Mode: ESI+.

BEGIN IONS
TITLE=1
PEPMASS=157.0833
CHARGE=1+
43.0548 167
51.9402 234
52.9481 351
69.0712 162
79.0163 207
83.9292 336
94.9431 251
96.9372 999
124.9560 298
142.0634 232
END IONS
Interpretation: Reads as inorganic or metal-containing ion.

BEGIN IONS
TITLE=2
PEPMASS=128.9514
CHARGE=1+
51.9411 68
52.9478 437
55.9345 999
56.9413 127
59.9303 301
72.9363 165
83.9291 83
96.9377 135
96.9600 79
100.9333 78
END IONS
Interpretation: Reads as inorganic or metal-containing ion.

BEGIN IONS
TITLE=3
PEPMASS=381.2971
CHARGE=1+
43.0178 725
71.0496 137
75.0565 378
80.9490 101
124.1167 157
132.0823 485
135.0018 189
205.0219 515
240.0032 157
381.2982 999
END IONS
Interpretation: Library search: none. No confident formula. By mass alone: 71.0496 C4H7O+, 43.0178 C2H3O+.

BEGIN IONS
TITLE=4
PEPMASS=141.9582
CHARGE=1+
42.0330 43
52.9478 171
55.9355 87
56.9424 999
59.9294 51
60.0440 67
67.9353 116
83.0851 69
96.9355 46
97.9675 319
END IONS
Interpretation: Reads as inorganic or metal-containing ion.

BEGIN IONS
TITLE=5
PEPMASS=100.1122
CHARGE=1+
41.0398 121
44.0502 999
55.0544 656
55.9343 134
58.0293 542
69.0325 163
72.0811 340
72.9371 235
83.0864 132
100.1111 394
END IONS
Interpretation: Tentative composition C6H14N+. The call may need more than this one scan.
Peak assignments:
  100.1111 C6H14N+ precursor
  72.0811 C4H10N+ loss of C2H4
  55.0544 C4H7+ loss of C2H7N
  44.0502 C2H6N+ loss of C4H8
Possible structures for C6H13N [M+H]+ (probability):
  0.09 CC1CCCCN1
  0.05 Cyclohexylamine, NC1CCCCC1
  0.86 other

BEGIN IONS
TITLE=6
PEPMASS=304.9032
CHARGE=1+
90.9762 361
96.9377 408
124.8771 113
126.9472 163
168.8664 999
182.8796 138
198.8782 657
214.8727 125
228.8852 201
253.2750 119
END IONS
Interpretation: Reads as inorganic or metal-containing ion.

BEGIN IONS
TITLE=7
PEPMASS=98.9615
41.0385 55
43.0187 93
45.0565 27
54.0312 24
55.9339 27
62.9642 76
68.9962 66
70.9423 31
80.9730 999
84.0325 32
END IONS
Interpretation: Reads as inorganic or metal-containing ion.

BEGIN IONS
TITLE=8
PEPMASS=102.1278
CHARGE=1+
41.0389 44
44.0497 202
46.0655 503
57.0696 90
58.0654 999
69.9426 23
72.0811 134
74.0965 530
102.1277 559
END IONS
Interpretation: Likely Triethylamine, CCN(CC)CC (C6H15N, [M+H]+). Class: Organonitrogen compounds.
Peak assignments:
  102.1277 C6H16N+ precursor
  74.0965 C4H12N+ loss of C2H4
  72.0811 C4H10N+ loss of C2H6
  58.0654 C3H8N+ loss of C3H8
  57.0696 C4H9+ loss of C2H7N
  46.0655 C2H8N+ loss of C4H8
  44.0497 C2H6N+ loss of C4H10
  41.0389 C3H5+ loss of C3H11N
Possible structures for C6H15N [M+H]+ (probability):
  0.80 Triethylamine, CCN(CC)CC
  0.20 other

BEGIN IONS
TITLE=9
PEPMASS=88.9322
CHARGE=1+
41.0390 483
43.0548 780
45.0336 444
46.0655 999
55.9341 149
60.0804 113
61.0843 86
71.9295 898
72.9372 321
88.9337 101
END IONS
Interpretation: Probably not a sample metabolite as such: iron adduct ion, FeHO2+.

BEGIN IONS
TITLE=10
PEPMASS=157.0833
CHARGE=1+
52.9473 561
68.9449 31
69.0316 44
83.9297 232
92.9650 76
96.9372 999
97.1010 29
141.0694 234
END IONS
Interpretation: Reads as inorganic or metal-containing ion.

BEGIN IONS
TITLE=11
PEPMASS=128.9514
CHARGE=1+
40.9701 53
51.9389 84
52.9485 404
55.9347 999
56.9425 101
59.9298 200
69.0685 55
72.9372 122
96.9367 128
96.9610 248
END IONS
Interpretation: Reads as inorganic or metal-containing ion.

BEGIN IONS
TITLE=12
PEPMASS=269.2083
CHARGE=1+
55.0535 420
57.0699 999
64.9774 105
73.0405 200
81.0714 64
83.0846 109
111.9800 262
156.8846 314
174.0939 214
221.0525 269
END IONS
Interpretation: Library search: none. No confident formula. By mass alone: 57.0699 C4H9+, 55.0535 C4H7+.

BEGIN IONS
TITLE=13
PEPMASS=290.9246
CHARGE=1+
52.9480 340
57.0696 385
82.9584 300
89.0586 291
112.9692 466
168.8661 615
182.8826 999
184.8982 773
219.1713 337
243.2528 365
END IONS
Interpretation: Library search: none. No confident formula. By mass alone: 57.0696 C4H9+.

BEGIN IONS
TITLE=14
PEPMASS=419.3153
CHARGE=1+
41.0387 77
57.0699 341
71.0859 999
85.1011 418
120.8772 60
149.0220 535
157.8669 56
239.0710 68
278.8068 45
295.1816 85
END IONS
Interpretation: Tentative composition C26H43O4+. The call may need more than this one scan.
Peak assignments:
  149.0220 C8H5O3+
  85.1011 C6H13+
  71.0859 C5H11+
  57.0699 C4H9+
  41.0387 C3H5+

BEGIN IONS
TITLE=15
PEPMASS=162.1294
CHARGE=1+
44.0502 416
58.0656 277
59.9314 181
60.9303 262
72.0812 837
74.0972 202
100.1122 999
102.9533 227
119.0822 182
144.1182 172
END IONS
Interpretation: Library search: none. No confident formula. Mass differences fit H2O to 144.1182. By mass alone: 100.1122 C6H14N+, 58.0656 C3H8N+.

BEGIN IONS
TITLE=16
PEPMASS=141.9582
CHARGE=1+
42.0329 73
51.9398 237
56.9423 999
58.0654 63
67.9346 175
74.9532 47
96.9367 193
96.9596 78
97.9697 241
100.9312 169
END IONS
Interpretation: Reads as inorganic or metal-containing ion.

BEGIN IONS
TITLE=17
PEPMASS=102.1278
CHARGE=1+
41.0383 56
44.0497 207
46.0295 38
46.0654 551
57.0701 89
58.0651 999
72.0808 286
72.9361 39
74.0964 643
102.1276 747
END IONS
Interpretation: Likely Triethylamine, CCN(CC)CC (C6H15N, [M+H]+). Class: Organonitrogen compounds.
Peak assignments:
  102.1276 C6H16N+ precursor
  74.0964 C4H12N+ loss of C2H4
  72.0808 C4H10N+ loss of C2H6
  58.0651 C3H8N+ loss of C3H8
  57.0701 C4H9+ loss of C2H7N
  46.0654 C2H8N+ loss of C4H8
  44.0497 C2H6N+ loss of C4H10
  41.0383 C3H5+ loss of C3H11N
Possible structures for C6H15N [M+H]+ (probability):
  0.80 Triethylamine, CCN(CC)CC
  0.20 other

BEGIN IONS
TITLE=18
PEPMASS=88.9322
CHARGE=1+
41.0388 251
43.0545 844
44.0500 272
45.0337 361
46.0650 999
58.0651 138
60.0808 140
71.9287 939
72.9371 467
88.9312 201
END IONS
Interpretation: Probably not a sample metabolite as such: iron adduct ion, FeHO2+.

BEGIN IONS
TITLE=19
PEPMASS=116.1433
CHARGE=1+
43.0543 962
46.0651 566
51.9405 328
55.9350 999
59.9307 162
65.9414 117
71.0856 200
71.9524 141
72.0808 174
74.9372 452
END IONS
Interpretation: C7H18N+; most likely C7H17N as [M+H]+. No structure assigned. Some main peaks are unassigned, so the spectrum may be mixed.

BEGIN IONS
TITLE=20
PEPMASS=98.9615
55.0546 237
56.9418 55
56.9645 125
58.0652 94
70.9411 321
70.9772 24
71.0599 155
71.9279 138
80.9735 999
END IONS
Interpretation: Reads as inorganic or metal-containing ion.

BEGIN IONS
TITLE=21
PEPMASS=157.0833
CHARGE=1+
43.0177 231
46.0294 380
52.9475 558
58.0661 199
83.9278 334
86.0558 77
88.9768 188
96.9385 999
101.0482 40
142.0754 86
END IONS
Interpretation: Reads as inorganic or metal-containing ion.

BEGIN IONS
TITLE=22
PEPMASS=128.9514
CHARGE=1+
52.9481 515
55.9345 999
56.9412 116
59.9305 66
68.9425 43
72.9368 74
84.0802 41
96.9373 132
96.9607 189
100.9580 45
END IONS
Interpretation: Reads as inorganic or metal-containing ion.

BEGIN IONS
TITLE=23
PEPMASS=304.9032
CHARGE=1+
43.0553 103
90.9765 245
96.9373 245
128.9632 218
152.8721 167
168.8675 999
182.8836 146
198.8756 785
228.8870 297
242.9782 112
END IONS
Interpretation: Reads as inorganic or metal-containing ion.

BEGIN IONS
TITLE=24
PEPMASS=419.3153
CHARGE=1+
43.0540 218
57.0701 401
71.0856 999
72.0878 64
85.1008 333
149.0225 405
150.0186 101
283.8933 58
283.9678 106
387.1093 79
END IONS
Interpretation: Tentatively Diisononyl phthalate, CC(C)CCCCCCOC(=O)c1ccccc1C(=O)OCCCCCCC(C)C or a related isomer (C26H42O4, [M+H]+). Class: Benzene and substituted derivatives.
Peak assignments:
  149.0225 C8H5O3+
  85.1008 C6H13+
  71.0856 C5H11+
  57.0701 C4H9+
  43.0540 C3H7+
Possible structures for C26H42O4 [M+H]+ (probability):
  0.68 Diisononyl phthalate, CC(C)CCCCCCOC(=O)c1ccccc1C(=O)OCCCCCCC(C)C
  0.08 Bis(3,5,5-trimethylhexyl) phthalate, CC(CCOC(=O)c1ccccc1C(=O)OCCC(C)CC(C)(C)C)CC(C)(C)C
  0.24 other

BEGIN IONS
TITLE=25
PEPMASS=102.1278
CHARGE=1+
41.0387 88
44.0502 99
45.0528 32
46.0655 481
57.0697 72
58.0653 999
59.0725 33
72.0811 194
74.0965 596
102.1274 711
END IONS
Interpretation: Likely Triethylamine, CCN(CC)CC (C6H15N, [M+H]+). Class: Organonitrogen compounds.
Peak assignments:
  102.1274 C6H16N+ precursor
  74.0965 C4H12N+ loss of C2H4
  72.0811 C4H10N+ loss of C2H6
  58.0653 C3H8N+ loss of C3H8
  57.0697 C4H9+ loss of C2H7N
  46.0655 C2H8N+ loss of C4H8
  44.0502 C2H6N+ loss of C4H10
  41.0387 C3H5+ loss of C3H11N
Possible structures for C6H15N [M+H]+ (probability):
  0.80 Triethylamine, CCN(CC)CC
  0.20 other

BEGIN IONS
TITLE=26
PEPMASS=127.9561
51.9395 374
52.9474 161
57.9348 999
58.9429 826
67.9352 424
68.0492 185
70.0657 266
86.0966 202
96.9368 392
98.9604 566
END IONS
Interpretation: Reads as inorganic or metal-containing ion.

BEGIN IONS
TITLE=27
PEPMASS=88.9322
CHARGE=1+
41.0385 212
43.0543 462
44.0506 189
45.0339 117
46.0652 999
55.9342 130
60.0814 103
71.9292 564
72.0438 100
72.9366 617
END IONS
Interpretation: Probably not a sample metabolite as such: iron adduct ion, FeHO2+.

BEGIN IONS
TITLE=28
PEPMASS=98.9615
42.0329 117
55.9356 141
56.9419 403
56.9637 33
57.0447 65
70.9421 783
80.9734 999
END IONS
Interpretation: Reads as inorganic or metal-containing ion.

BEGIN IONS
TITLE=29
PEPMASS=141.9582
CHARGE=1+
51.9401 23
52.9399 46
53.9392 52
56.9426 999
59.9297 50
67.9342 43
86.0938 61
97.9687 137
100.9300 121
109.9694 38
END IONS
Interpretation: Reads as inorganic or metal-containing ion.

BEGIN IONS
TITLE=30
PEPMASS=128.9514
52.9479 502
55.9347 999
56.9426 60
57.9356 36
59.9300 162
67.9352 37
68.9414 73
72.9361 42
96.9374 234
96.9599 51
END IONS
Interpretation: Reads as inorganic or metal-containing ion.

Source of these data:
Sample origin: Homo sapiens
MS platform: 6545 Q-TOF LC/MS
Dataset: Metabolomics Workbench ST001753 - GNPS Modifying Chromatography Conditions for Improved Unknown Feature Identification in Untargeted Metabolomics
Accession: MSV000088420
